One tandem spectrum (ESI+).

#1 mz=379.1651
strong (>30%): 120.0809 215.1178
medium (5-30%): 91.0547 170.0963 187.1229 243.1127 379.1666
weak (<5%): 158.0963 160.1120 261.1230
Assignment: Ion C22H23N2O4+, likely [M+H]+ of C22H22N2O4; structure open. Eluted at 5.7 min.
Peak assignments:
  m/z 91.0547 C7H7+
  m/z 120.0809 C8H10N+
  m/z 170.0963 C12H12N+
  m/z 187.1229 C12H15N2+
  m/z 215.1178 C13H15N2O+
  m/z 243.1127 C14H15N2O2+
  m/z 379.1666 C22H23N2O4+ precursor

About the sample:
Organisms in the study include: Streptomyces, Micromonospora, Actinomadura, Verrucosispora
MS platform: Q Exactive
This injection: strain: PTE-030; material: bacterial culture crude extract; medium: medium A1; time: 7 days; extract: ethyl acetate; method: Q Exactive, C18, positive mode
Project: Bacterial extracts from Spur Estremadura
